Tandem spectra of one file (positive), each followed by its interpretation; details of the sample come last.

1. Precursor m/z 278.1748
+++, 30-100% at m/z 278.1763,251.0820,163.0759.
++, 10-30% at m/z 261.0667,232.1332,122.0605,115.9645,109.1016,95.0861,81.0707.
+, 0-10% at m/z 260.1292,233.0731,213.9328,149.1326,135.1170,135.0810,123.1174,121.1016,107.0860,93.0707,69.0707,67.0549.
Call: Ion formula probably C16H24NO3+. (p = 0.82). Eluted at 734 s.
Peak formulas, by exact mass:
- 67.0549 C5H7+
- 69.0707 C5H9+
- 81.0707 C6H9+
- 93.0707 C7H9+
- 95.0861 C7H11+
- 107.0860 C8H11+
- 109.1016 C8H13+
- 121.1016 C9H13+
- 122.0605 C7H8NO+
- 123.1174 C9H15+
- 135.0810 C9H11O+
- 135.1170 C10H15+
- 149.1326 C11H17+
- 163.0759 C10H11O2+
- 278.1763 C16H24NO3+ (precursor)

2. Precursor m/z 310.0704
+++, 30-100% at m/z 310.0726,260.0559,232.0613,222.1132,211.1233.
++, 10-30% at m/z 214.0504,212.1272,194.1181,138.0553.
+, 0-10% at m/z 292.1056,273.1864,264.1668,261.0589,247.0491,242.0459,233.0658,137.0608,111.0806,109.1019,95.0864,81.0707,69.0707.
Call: By mass alone: 138.0553 C7H8NO2+, 95.0864 C7H11+, 81.0707 C6H9+. Formula: undetermined. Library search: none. Eluted at 734 s.

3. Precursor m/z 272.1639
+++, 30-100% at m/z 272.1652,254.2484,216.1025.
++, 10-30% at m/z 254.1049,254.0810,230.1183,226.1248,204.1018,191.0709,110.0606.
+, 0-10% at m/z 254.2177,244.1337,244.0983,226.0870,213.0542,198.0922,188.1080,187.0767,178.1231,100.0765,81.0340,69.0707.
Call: Ion formula probably C17H22NO2+. Eluted at 734 s.

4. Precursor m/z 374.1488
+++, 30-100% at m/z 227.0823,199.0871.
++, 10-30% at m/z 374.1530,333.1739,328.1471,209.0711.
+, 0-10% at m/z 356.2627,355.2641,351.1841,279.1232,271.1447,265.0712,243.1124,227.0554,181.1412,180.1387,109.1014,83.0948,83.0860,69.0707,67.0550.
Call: Formula: undetermined. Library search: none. Eluted at 735 s.

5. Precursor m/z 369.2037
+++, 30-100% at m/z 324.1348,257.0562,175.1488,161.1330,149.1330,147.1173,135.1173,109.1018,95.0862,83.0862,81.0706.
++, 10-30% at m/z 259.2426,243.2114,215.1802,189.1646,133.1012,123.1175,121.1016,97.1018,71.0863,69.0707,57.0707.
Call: By mass alone: 161.1330 C12H17+, 149.1330 C11H17+, 147.1173 C11H15+, 135.1173 C10H15+, 123.1175 C9H15+, 121.1016 C9H13+, 109.1018 C8H13+, 97.1018 C7H13+, 95.0862 C7H11+, 83.0862 C6H11+, 81.0706 C6H9+, 71.0863 C5H11+, 69.0707 C5H9+. Formula: undetermined. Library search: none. Eluted at 735 s.

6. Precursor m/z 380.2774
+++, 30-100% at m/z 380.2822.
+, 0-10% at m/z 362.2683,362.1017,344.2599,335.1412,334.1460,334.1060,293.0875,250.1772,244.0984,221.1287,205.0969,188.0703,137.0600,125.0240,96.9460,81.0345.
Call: Neutral losses: H2O to 362.2683. By mass alone: 125.0240 C6H5O3+. Formula: undetermined. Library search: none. Eluted at 735 s.

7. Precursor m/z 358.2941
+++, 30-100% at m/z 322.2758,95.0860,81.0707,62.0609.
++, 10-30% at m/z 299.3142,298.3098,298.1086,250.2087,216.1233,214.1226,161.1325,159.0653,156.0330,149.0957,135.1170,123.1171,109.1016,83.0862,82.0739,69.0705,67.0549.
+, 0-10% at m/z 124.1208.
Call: Ion formula probably C20H40NO4+. (p = 0.78). Eluted at 735 s.
Peak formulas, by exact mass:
- 62.0609 C2H8NO+
- 67.0549 C5H7+
- 69.0705 C5H9+
- 81.0707 C6H9+
- 83.0862 C6H11+
- 95.0860 C7H11+
- 109.1016 C8H13+
- 123.1171 C9H15+
- 135.1170 C10H15+
- 159.0653 C7H11O4+
- 161.1325 C12H17+
- 216.1233 C10H18NO4+
- 322.2758 C20H36NO2+ (2 H2O lost)

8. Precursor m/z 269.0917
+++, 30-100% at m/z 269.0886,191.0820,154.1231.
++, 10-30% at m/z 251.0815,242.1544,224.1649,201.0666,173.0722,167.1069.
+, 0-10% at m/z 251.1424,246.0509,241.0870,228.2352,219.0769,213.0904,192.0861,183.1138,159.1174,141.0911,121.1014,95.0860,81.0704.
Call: Neutral losses: H2O to 251.0815. By mass alone: 121.1014 C9H13+, 95.0860 C7H11+, 81.0704 C6H9+. Formula: undetermined. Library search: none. Eluted at 736 s.

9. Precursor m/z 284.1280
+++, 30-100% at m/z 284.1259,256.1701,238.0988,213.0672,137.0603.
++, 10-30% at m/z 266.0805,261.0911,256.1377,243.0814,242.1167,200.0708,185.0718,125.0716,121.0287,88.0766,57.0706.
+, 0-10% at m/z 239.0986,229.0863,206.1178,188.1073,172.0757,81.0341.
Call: Ion C17H18NO3+, likely [M+H]+ of C17H17NO3; structure open. Eluted at 736 s.

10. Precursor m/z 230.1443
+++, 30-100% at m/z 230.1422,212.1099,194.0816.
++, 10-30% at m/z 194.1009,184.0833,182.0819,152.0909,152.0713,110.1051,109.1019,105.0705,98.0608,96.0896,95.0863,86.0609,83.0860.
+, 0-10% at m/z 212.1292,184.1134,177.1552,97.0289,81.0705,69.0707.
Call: By mass alone: 109.1019 C8H13+, 95.0863 C7H11+, 83.0860 C6H11+, 81.0705 C6H9+, 69.0707 C5H9+. Formula: undetermined. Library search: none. Eluted at 737 s.

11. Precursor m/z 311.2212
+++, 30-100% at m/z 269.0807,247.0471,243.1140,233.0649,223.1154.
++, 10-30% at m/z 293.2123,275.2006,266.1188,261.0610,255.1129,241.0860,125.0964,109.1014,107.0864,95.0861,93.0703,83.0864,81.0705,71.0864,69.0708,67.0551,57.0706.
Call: Ion formula probably C18H31O4+. Eluted at 737 s.

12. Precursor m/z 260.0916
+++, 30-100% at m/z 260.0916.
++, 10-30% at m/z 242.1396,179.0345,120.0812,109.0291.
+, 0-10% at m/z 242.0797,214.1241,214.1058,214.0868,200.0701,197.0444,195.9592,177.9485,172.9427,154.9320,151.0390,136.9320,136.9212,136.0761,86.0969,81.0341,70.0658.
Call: Ion C14H14NO4+, likely [M+H]+ of C14H13NO4; structure open. Eluted at 738 s.

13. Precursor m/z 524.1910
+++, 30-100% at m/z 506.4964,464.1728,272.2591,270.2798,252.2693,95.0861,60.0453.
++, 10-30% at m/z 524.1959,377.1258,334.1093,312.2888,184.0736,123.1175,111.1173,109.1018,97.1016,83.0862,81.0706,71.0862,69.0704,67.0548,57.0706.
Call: Neutral losses: C2H4O2 to 464.1728. By mass alone: 123.1175 C9H15+, 111.1173 C8H15+, 109.1018 C8H13+, 97.1016 C7H13+, 95.0861 C7H11+, 83.0862 C6H11+, 81.0706 C6H9+, 71.0862 C5H11+, 69.0704 C5H9+, 67.0548 C5H7+, 57.0706 C4H9+. Formula: undetermined. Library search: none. Eluted at 738 s.

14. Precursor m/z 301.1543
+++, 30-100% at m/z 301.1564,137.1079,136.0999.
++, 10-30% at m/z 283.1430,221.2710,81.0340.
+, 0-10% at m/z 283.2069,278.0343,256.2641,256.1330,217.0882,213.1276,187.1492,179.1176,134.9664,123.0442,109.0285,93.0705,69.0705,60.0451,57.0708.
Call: Ion formula probably C17H21N2O3+. (p = 0.63). Eluted at 738 s.
Peak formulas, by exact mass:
- 57.0708 C4H9+
- 60.0451 C2H6NO+
- 69.0705 C5H9+
- 81.0340 C5H5O+
- 93.0705 C7H9+
- 109.0285 C6H5O2+
- 123.0442 C7H7O2+
- 136.0999 C8H12N2+•
- 137.1079 C8H13N2+
- 187.1492 C14H19+
- 213.1276 C15H17O+ (C2H4N2O2 lost)
- 301.1564 C17H21N2O3+ (precursor)

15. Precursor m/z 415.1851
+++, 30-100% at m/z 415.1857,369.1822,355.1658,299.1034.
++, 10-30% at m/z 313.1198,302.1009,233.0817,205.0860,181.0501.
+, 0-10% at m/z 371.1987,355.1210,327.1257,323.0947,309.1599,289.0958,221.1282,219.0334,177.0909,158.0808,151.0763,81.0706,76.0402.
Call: Neutral losses: CH2O2 to 369.1822, C2H4O2 to 355.1658. By mass alone: 151.0763 C9H11O2+, 81.0706 C6H9+, 76.0402 C2H6NO2+. Formula: undetermined. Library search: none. Eluted at 738 s.

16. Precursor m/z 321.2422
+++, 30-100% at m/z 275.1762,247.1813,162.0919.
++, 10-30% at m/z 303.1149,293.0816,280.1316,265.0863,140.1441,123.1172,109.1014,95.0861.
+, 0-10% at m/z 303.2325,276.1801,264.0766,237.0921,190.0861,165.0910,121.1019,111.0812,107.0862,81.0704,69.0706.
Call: Ion formula probably C20H33O3+. Some main peaks are unassigned, so the spectrum may be mixed. Eluted at 739 s.

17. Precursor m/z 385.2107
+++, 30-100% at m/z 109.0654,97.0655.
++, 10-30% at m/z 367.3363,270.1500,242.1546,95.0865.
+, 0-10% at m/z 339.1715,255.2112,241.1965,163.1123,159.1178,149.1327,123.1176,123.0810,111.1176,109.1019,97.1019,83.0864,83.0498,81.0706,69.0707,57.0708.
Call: Ion formula probably C22H29N2O4+. (p = 0.82). Eluted at 739 s.
Peak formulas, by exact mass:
- 57.0708 C4H9+
- 81.0706 C6H9+
- 83.0498 C5H7O+
- 83.0864 C6H11+
- 95.0865 C7H11+
- 97.0655 C6H9O+
- 97.1019 C7H13+
- 109.0654 C7H9O+
- 109.1019 C8H13+
- 111.1176 C8H15+
- 123.0810 C8H11O+
- 123.1176 C9H15+
- 149.1327 C11H17+
- 241.1965 C18H25+
- 242.1546 C16H20NO+
- 255.2112 C19H27+
- 270.1500 C17H20NO2+

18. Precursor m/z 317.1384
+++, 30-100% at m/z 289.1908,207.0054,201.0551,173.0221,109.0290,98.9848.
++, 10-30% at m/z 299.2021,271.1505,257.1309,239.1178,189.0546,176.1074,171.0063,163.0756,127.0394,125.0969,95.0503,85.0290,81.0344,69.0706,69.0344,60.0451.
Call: Ion formula probably C18H21O5+. Eluted at 739 s.

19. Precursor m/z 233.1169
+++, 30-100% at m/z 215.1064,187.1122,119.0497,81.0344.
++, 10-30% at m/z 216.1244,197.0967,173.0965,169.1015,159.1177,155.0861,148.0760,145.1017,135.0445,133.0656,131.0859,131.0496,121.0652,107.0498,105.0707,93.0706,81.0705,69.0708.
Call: Neutral losses: H2O to 215.1064, CH2O2 to 187.1122, C2H4O2 to 173.0965, CH2O2 + H2O to 169.1015. By mass alone: 173.0965 C12H13O+, 169.1015 C13H13+, 159.1177 C12H15+, 155.0861 C12H11+, 145.1017 C11H13+, 131.0859 C10H11+, 121.0652 C8H9O+, 107.0498 C7H7O+, 105.0707 C8H9+, 93.0706 C7H9+, 81.0705 C6H9+, 81.0344 C5H5O+. Formula: undetermined. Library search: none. Eluted at 740 s.

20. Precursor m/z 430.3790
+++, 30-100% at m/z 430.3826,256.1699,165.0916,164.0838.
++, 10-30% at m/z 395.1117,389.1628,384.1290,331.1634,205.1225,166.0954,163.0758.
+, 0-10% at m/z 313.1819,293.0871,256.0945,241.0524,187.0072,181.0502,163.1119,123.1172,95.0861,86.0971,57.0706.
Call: By mass alone: 123.1172 C9H15+, 95.0861 C7H11+, 86.0971 C5H12N+, 57.0706 C4H9+. Formula: undetermined. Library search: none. Eluted at 740 s.

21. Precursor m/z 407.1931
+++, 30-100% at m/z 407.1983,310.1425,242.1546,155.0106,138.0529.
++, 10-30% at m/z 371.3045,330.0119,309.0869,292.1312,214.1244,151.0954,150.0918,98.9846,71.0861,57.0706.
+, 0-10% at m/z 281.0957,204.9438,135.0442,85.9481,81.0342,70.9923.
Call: Ion formula probably C22H28N2NaO4+. This ion alone may not settle the call. (p = 0.60). Eluted at 740 s.
Peak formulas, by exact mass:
- 57.0706 C4H9+
- 71.0861 C5H11+
- 81.0342 C5H5O+
- 135.0442 C8H7O2+
- 138.0529 C5H9NNaO2+
- 150.0918 C9H12NO+
- 214.1244 C14H16NO+
- 242.1546 C16H20NO+
- 292.1312 C17H19NNaO2+
- 309.0869 C15H14N2NaO4+ (C7H14 lost)
- 310.1425 C17H21NNaO3+ (C5H7NO lost)
- 407.1983 C22H28N2NaO4+ (precursor)

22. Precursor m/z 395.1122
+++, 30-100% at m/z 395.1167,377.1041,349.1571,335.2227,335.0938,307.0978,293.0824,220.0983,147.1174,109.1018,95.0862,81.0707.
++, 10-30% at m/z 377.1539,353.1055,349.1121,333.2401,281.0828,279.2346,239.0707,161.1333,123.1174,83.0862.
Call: Ion formula C22H19O7+; adduct and structure open. Eluted at 740 s.

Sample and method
Source given for the study: cereal vinegar sediment (food)
MS platform: Q Exactive HF-X
Preparation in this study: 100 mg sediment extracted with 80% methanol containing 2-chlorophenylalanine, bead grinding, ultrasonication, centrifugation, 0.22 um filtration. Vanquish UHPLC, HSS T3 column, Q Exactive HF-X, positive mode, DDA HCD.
Study design: Untargeted LC-MS/MS profiling of the metabolite composition of cereal vinegar sediment, a precipitate from traditional grain vinegar. Runs are replicate extracts of the same sediment in positive mode; the hepatoprotective mouse study is not part of these runs.
Extract: 80% methanol
Method: positive mode, HSS T3, Q Exactive HF-X
Material: cereal vinegar sediment
Dataset: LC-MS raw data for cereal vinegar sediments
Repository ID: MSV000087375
